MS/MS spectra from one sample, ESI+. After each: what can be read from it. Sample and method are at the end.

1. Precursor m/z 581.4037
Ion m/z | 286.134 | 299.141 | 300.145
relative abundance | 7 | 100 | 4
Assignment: Candidate ion formulas, none certain: C28H57N2O10+ (89% of fragment height). Observed at 537 s.

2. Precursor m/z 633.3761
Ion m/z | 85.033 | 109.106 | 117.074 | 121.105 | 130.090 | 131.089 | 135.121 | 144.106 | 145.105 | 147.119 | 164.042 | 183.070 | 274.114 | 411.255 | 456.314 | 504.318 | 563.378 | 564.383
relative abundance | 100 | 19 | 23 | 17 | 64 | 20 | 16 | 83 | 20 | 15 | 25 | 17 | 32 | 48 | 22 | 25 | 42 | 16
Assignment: No annotation. Observed at 363 s.

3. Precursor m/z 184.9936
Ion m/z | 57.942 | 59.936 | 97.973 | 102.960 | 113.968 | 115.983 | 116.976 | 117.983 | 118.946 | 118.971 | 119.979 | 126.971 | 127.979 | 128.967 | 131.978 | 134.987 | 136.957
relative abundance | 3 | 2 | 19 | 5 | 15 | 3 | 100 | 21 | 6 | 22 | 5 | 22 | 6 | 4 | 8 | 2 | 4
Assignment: Likely inorganic or metal-containing ion. Confidence 0.80. Observed at 740 s.

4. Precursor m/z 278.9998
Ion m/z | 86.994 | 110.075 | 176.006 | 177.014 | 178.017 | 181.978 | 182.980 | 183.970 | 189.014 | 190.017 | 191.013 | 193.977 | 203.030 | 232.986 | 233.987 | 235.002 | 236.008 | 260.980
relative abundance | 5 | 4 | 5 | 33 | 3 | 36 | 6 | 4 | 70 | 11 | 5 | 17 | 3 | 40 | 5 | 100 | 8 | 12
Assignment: Candidate ion formulas, none certain: C10H9FKN2O2S+ (69% of fragment height). Observed at 250 s.

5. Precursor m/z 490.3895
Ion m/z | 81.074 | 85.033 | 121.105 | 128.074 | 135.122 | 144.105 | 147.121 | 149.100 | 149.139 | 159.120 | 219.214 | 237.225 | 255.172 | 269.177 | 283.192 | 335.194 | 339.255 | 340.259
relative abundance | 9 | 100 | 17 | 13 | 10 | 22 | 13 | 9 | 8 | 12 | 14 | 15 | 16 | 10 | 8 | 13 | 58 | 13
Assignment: Ion formula probably C30H52NO4+. A better scan would help confirm this. Observed at 319 s.

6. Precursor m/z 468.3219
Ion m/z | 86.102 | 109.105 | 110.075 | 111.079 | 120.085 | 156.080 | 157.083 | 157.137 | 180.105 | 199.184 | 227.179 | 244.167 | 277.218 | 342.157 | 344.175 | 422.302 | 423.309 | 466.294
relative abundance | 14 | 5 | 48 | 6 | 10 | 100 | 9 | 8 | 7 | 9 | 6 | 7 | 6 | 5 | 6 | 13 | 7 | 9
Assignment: Tentatively CCC=CCC=CCC=CCC=CCC=CCCCCCC(=O)NC(Cc1ncc[nH]1)C(=O)O or a related isomer (C28H41N3O3, [M+H]+). A better scan would help confirm this. Confidence 0.62. Observed at 255 s.
Ranked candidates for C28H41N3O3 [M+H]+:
  CCC=CCC=CCC=CCC=CCC=CCCCCCC(=O)NC(Cc1ncc[nH]1)C(=O)O (0.18)
  none of these (0.82)
Peak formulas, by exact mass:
  277.218 C18H29O2+
  244.167 C11H22N3O3+
  227.179 C17H23+
  156.080 C11H10N+

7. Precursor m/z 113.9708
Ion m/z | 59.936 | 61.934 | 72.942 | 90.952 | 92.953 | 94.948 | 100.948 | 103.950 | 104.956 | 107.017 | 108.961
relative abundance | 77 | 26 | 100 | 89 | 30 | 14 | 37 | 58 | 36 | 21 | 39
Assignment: Likely inorganic or metal-containing ion. Confidence 0.80. Observed at 744 s.

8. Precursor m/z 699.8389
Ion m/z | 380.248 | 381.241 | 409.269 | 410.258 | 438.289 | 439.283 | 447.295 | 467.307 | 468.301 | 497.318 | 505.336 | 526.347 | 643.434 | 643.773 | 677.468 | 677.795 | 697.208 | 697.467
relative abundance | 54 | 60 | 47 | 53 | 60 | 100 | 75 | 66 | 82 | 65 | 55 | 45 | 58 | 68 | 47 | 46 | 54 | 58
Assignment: Losses from the precursor: C4H8 to 643.773. Observed at 629 s.

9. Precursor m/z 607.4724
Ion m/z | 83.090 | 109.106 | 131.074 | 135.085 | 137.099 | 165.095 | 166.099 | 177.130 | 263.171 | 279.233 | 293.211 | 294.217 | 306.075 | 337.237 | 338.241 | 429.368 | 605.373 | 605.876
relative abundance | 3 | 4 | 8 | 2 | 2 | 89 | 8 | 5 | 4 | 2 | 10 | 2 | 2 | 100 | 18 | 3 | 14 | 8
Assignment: Ion formula probably C38H64NaO4+. Another ion of the same compound would help confirm this. Observed at 450 s.

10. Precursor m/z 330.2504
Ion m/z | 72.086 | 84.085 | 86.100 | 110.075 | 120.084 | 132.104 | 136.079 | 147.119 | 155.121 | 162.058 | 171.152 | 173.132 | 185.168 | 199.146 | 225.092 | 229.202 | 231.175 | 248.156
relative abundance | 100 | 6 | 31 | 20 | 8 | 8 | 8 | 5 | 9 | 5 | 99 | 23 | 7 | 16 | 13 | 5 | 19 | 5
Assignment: Unknown. Observed at 196 s.

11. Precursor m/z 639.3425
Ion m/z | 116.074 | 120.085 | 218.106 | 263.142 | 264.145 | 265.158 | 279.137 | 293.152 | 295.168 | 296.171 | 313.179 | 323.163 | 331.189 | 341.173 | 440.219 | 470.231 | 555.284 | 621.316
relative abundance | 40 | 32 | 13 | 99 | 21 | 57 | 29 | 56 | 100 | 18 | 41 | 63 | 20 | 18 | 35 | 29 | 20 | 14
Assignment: Candidate ion formulas, none certain: C31H51N4O8S+ (94% of fragment height). Observed at 210 s.

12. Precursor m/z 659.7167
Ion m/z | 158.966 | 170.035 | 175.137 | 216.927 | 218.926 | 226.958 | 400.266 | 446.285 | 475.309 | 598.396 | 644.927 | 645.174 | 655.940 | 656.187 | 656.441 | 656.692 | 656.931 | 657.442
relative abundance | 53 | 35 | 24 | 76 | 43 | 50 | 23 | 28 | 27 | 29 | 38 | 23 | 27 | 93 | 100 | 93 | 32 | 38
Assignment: Likely inorganic or metal-containing ion. A better scan would help confirm this. Confidence 0.78. Observed at 728 s.

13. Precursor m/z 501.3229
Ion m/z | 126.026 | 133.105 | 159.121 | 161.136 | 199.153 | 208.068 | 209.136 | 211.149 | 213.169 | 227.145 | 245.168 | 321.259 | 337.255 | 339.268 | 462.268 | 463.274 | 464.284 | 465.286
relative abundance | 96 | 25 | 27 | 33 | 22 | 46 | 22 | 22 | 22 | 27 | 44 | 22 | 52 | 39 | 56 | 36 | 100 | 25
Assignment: Losses from the precursor: C6H10O5 to 339.268, C6H12O6 to 321.259. Observed at 277 s.

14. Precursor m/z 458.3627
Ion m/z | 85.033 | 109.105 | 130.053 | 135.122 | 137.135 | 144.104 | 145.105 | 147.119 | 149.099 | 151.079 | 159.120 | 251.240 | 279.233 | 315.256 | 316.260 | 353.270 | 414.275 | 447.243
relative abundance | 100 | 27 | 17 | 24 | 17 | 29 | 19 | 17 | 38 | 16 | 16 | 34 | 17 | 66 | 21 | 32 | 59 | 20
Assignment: Unassigned. Observed at 352 s.

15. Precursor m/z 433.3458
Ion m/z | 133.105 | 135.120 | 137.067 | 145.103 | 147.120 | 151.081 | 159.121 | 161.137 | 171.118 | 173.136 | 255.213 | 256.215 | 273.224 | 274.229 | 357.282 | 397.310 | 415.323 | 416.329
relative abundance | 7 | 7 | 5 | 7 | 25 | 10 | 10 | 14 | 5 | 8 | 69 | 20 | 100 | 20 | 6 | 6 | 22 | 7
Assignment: Candidate ion formulas, none certain: C26H45N2O3+ (47% of fragment height). Observed at 428 s.

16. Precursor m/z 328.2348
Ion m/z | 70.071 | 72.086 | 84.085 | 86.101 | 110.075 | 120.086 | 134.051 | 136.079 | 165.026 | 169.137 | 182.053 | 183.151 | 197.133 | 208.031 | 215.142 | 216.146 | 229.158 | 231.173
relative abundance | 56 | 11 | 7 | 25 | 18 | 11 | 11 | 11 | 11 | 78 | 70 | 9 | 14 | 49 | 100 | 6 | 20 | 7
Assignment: Ion formula probably C14H34NO7+. This spectrum alone may not be enough to confirm it. Much of the strong signal is not assigned to this ion. Observed at 188 s.

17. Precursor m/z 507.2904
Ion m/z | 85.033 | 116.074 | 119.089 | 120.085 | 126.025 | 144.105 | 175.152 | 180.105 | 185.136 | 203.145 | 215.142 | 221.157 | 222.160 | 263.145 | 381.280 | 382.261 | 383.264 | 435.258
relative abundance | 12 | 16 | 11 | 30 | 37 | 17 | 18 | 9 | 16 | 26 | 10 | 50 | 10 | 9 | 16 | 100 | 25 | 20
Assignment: Candidate ion formulas, none certain: C27H43N2O5S+ (87% of fragment height). Observed at 254 s.

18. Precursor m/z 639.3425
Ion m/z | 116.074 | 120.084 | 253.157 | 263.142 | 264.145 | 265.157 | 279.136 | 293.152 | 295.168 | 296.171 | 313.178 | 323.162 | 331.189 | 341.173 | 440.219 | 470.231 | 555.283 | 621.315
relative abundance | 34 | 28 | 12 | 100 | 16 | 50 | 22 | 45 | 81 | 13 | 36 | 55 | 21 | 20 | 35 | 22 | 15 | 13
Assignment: Candidate ion formulas, none certain: C31H51N4O8S+ (95% of fragment height). Observed at 212 s.

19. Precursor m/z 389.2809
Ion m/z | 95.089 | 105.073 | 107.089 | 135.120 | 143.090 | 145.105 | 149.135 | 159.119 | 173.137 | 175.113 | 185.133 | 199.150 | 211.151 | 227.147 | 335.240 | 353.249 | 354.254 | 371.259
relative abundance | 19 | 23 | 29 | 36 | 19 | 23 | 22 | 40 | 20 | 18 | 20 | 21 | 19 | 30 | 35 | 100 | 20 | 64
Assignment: Not annotated. Observed at 285 s.

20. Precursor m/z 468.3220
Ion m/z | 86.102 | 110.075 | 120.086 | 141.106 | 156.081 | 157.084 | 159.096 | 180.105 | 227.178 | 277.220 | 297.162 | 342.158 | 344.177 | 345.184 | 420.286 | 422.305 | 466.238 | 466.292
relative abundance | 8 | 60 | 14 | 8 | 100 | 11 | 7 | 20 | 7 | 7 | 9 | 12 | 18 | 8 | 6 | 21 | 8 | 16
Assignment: Ion formula probably C28H42N3O3+. A better scan would help confirm this. Observed at 254 s.

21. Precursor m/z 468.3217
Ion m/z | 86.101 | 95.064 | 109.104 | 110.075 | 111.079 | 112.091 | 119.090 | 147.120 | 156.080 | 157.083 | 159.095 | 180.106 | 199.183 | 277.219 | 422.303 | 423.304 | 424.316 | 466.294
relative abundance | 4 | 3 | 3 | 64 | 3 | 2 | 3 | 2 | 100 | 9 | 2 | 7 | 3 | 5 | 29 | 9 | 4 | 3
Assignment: Tentatively CCC=CCC=CCC=CCC=CCC=CCCCCCC(=O)NC(Cc1ncc[nH]1)C(=O)O or a related isomer (C28H41N3O3, [M+H]+). A better scan would help confirm this. Confidence 0.62. Observed at 258 s.
Ranked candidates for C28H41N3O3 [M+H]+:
  CCC=CCC=CCC=CCC=CCC=CCCCCCC(=O)NC(Cc1ncc[nH]1)C(=O)O (0.18)
  none of these (0.82)
Peak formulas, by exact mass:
  277.219 C18H29O2+

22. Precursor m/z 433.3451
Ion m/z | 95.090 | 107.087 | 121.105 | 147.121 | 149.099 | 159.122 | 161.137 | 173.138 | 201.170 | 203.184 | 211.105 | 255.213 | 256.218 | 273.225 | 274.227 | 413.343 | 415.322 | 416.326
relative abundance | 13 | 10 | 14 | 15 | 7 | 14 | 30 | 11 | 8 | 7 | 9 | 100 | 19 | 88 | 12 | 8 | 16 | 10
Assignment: Candidate ion formulas, none certain: C26H45N2O3+ (41% of fragment height). Observed at 433 s.

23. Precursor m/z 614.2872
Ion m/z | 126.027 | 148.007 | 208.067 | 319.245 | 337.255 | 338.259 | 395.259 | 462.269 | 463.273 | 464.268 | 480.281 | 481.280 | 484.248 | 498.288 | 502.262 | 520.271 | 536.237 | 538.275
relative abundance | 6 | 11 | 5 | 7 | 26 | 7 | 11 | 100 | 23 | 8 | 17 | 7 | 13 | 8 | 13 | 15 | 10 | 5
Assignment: Tentatively 3-Sulfocholyltaurine, CC(CCC(=O)NCCS(=O)(=O)O)C1CCC2C3C(O)CC4CC(OS(=O)(=O)O)CCC4(C)C3CC(O)C12C or a related isomer (C26H45NO10S2, [M+NH4]+). What was isolated is the M+1 isotope of that ion. Confidence 0.51. Observed at 246 s.

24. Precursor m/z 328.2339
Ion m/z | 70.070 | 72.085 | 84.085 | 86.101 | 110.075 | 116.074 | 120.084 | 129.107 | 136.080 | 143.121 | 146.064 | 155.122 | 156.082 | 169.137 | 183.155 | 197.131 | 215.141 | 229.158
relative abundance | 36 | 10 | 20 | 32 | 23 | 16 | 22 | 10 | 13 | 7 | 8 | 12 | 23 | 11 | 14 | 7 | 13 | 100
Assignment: Ion formula probably C14H34NO7+. This spectrum alone may not be enough to confirm it. Much of the strong signal is not assigned to this ion. Observed at 183 s.

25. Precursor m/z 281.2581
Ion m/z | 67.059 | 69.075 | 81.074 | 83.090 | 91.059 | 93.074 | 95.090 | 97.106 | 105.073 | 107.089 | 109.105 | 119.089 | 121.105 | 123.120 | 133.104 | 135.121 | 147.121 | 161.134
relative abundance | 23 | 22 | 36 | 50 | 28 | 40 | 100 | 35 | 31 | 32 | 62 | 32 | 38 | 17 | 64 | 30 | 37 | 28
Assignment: No confident match or formula. Observed at 409 s.

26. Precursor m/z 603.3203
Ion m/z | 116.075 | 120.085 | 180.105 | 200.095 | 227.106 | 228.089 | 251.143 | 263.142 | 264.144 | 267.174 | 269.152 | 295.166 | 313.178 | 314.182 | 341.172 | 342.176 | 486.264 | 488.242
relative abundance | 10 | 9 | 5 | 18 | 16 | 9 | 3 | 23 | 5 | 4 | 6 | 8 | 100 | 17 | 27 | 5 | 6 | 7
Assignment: Ion formula probably C34H43N4O6+. A better scan would help confirm this. Confidence 0.63. Observed at 275 s.
Peak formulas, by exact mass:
  488.242 C30H34NO5+
  341.172 C16H25N2O6+
  313.178 C15H25N2O5+
  295.166 C15H23N2O4+
  269.152 C13H21N2O4+
  263.142 C14H19N2O3+
  228.089 C10H14NO5+
  200.095 C9H14NO4+

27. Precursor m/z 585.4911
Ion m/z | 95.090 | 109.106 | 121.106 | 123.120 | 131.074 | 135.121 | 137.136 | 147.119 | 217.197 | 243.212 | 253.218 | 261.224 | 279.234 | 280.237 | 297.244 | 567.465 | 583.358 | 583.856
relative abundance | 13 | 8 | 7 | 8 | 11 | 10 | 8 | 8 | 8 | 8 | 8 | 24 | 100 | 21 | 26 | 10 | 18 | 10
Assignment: Ion formula probably C38H65O4+. Another ion of the same compound would help confirm this. Confidence 0.54. Observed at 449 s.
Peak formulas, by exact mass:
  297.244 C18H33O3+
  279.234 C18H31O2+
  261.224 C18H29O+
  253.218 C16H29O2+
  243.212 C18H27+
  217.197 C16H25+
  147.119 C11H15+

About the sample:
Sample origin: Mus musculus
MS platform: impact
Method: LC-MS C18 positive ESI, maXis Impact
Health: healthy
Infection phase: post
Time: day 90 post-infection
Extract: 50% methanol
Treatment: uninfected control
Material: feces
Latitude and longitude as deposited: 32.84 N, 117.26 W
Keywords: Chagas, fecal, Trypanosoma cruzi
Accession: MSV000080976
